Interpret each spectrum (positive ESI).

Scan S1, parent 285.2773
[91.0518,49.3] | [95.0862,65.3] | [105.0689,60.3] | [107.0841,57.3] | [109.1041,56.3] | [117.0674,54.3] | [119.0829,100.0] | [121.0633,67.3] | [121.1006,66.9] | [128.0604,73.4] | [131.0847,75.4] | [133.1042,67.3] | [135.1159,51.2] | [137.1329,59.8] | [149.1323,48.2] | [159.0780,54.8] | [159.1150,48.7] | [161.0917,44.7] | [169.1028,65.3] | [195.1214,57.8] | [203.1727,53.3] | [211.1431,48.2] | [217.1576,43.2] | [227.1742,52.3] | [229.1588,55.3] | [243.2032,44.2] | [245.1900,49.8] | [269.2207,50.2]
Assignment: Best ion formula, uncertain: C18H37O2+. This scan alone may not settle the call. Some main peaks are unassigned, so the spectrum may be mixed. tR 9.2 min.

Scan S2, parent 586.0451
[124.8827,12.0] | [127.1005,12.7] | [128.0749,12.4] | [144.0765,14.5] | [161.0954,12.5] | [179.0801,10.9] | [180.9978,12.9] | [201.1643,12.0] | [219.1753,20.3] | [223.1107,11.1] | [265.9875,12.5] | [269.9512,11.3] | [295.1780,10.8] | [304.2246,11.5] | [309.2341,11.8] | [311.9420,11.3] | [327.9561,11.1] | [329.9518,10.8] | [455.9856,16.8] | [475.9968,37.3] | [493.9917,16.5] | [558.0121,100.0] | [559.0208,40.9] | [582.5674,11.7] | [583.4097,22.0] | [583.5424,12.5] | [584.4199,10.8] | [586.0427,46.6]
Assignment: Losses from the precursor: C2H4 to 558.0121. Formula candidates: C15H23N3NaO16P2+ (score 0.14, explains 74%). tR 8.9 min.

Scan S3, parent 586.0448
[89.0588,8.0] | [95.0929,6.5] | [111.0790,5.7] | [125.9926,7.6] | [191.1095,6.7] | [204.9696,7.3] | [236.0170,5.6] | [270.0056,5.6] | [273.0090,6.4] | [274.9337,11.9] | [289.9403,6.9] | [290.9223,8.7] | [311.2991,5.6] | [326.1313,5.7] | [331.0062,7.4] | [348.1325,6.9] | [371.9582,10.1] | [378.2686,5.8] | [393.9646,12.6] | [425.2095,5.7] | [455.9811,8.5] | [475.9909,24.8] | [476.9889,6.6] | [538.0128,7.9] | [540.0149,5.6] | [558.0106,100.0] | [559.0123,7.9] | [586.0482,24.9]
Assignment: Losses from the precursor: C2H4 to 558.0106. By mass alone: 89.0588 C4H9O2+. tR 9.3 min.

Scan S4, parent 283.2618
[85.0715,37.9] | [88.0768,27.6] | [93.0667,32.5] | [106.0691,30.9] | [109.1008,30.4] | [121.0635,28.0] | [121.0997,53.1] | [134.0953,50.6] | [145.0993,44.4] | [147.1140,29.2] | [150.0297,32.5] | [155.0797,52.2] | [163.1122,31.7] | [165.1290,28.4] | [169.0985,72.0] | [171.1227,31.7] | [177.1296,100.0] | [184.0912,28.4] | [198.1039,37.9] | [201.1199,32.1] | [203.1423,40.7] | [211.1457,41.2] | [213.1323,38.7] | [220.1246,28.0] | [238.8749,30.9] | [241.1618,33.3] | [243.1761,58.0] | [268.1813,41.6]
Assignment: Best ion formula, uncertain: C18H35O2+. This scan alone may not settle the call. Some main peaks are unassigned, so the spectrum may be mixed. tR 9.5 min.

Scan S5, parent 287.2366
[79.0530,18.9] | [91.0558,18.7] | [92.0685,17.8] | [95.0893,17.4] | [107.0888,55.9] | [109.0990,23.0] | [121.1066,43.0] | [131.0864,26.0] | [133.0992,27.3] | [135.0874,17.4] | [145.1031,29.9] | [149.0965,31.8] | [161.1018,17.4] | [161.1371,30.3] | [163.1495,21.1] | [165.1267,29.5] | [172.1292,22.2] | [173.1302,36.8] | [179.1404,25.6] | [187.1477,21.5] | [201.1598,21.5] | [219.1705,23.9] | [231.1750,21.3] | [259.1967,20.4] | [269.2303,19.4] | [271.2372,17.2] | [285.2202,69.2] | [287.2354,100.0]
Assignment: Ion formula C20H31O+; adduct and structure open. Some main peaks are unassigned, so the spectrum may be mixed. tR 9.1 min.

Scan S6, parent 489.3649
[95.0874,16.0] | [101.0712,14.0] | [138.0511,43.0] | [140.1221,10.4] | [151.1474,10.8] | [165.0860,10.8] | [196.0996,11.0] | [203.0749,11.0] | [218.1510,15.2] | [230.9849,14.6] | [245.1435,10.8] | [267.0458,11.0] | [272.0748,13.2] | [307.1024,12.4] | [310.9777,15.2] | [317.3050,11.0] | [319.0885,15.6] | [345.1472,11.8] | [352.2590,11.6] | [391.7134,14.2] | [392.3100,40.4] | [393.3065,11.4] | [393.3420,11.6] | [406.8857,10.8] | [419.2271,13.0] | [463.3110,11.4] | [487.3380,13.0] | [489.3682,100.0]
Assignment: By mass alone: 101.0712 C4H9N2O+, 95.0874 C7H11+. tR 8.4 min.

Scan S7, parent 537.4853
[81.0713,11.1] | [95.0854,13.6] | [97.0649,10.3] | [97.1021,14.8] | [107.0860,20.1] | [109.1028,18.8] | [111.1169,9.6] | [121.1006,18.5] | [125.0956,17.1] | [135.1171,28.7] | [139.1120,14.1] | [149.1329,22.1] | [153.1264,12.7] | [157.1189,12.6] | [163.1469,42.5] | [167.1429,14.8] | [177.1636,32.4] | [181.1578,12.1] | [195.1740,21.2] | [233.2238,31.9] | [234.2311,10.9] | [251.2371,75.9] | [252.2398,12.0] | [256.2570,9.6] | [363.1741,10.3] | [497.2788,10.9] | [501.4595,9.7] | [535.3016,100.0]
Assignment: Best ion formula, uncertain: C34H65O4+. Likely class: Fatty Acyls. Estimated probability 0.65. tR 8.3 min.
Annotated peaks: m/z 251.2371 C17H31O+; m/z 233.2238 C17H29+; m/z 195.1740 C13H23O+; m/z 181.1578 C12H21O+; m/z 177.1636 C13H21+; m/z 167.1429 C11H19O+; m/z 163.1469 C12H19+; m/z 153.1264 C10H17O+; m/z 149.1329 C11H17+; m/z 139.1120 C9H15O+; m/z 135.1171 C10H15+; m/z 125.0956 C8H13O+; m/z 121.1006 C9H13+; m/z 111.1169 C8H15+; m/z 109.1028 C8H13+; m/z 107.0860 C8H11+; m/z 97.1021 C7H13+; m/z 97.0649 C6H9O+; m/z 95.0854 C7H11+; m/z 81.0713 C6H9+

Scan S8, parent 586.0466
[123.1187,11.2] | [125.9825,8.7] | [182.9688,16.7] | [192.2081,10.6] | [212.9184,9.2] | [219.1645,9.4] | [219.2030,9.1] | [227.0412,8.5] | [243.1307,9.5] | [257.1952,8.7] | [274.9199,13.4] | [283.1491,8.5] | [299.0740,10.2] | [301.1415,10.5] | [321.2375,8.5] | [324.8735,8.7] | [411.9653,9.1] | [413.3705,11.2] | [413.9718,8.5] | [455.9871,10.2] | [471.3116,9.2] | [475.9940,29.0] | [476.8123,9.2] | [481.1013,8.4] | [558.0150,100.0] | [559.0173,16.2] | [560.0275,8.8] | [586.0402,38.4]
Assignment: Losses from the precursor: C2H4 to 558.0150. By mass alone: 123.1187 C9H15+. tR 8.7 min.

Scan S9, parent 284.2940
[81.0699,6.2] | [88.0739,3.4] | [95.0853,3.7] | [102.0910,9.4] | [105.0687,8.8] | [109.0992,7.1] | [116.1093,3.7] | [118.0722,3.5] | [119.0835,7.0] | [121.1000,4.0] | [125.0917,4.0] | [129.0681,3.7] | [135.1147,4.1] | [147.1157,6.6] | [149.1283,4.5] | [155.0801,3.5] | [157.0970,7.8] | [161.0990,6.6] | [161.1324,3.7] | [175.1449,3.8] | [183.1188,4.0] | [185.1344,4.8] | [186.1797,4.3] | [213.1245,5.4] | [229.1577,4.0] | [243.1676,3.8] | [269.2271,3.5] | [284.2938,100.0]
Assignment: Best ion formula, uncertain: C18H38NO+. tR 8.8 min.

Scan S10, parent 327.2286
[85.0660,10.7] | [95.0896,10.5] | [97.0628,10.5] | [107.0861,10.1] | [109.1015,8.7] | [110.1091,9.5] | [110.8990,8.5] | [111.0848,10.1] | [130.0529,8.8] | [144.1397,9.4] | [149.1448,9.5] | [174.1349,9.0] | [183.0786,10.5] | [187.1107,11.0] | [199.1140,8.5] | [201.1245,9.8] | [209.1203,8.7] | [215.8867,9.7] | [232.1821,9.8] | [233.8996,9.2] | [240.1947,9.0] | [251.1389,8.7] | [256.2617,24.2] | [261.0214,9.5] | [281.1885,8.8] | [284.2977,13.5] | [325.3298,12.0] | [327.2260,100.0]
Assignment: Ion formula C20H32NaO2+; adduct and structure open. This ion alone may not settle the call. tR 9.5 min.

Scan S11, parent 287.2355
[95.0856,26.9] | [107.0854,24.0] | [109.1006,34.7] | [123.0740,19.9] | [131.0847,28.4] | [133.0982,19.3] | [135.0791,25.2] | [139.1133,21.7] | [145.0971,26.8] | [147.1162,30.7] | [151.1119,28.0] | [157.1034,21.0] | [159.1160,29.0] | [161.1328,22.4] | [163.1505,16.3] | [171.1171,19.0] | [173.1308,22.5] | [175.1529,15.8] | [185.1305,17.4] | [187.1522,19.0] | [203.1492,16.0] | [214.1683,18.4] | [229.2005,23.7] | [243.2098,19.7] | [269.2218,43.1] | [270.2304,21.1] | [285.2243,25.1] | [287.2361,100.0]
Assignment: Ion formula C20H31O+; adduct and structure open. tR 8.5 min.

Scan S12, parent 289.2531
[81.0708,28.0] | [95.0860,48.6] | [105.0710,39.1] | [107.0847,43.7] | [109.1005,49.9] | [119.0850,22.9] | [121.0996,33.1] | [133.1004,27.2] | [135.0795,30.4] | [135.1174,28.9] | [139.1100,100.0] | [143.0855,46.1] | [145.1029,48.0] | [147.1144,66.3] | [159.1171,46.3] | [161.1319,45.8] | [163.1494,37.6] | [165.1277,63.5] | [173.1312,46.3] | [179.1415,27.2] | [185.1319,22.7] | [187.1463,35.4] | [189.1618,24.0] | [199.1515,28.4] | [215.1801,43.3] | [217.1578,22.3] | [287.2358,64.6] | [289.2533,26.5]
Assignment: C20H33O+; most likely C20H32O as [M+H]+. No structure assigned. Estimated probability 0.85. tR 8.8 min.
Annotated peaks: m/z 289.2533 precursor; m/z 217.1578 C15H21O+ loss of C5H12; m/z 215.1801 C16H23+ loss of C4H10O; m/z 189.1618 C14H21+; m/z 187.1463 C14H19+; m/z 179.1415 C12H19O+; m/z 173.1312 C13H17+; m/z 165.1277 C11H17O+; m/z 163.1494 C12H19+; m/z 161.1319 C12H17+; m/z 159.1171 C12H15+; m/z 145.1029 C11H13+; m/z 143.0855 C11H11+; m/z 139.1100 C9H15O+; m/z 135.1174 C10H15+; m/z 135.0795 C9H11O+; m/z 133.1004 C10H13+; m/z 121.0996 C9H13+; m/z 119.0850 C9H11+; m/z 109.1005 C8H13+; m/z 107.0847 C8H11+; m/z 105.0710 C8H9+; m/z 95.0860 C7H11+; m/z 81.0708 C6H9+
Ranked candidates for C20H32O [M+H]+: Ethylestrenol, CCC1(O)CCC2C3CCC4=CCCCC4C3CCC21C (0.37); isopimarinol, C=CC1(C)CCC2C(=CCC3C(C)(CO)CCCC23C)C1 (0.03); CC1(C)CCCC2(C)C1CCC13C=C(CO)C(CCC12)C3 (0.03); other (0.57)

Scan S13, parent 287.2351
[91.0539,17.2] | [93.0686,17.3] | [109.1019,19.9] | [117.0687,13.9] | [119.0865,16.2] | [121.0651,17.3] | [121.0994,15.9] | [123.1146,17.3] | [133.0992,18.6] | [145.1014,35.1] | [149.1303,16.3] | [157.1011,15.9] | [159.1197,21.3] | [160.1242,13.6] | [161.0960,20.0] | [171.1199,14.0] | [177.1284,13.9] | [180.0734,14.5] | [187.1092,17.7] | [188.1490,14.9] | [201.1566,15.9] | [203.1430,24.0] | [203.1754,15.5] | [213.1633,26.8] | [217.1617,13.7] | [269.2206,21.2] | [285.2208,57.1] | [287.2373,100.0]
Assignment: Best ion formula, uncertain: C20H31O+. tR 9.4 min.

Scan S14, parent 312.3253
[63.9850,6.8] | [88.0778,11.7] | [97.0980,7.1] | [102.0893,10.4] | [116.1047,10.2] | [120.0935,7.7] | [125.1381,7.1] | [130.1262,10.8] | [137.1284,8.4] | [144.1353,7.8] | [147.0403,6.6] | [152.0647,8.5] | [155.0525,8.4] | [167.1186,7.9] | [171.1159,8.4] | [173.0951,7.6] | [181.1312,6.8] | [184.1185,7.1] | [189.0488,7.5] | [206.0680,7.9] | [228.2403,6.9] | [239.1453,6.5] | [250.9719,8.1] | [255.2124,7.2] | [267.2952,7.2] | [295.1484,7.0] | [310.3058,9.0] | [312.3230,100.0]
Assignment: Best ion formula, uncertain: C20H42NO+. This scan alone may not settle the call. tR 9.5 min.

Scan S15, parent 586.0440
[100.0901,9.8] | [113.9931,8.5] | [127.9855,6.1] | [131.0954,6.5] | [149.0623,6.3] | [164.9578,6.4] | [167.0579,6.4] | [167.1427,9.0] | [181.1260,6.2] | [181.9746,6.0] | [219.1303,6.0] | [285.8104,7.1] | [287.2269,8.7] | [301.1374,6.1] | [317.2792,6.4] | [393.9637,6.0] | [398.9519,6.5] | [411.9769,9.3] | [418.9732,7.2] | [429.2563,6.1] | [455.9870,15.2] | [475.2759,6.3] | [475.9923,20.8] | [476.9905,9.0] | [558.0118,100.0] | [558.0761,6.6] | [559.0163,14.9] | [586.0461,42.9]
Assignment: Losses from the precursor: C2H4 to 558.0118. Formula candidates: C15H23N3NaO16P2+ (score 0.10, explains 80%). tR 9.3 min.

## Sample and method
Source given for the study: environmental samples
Mass spectrometer: maXis
Preparation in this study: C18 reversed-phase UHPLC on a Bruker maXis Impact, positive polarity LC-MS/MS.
Material: bacterial isolate
Setting: cave
Project: Cave Bacteria Metabolic Profiling
Keywords: Cave Bacteria
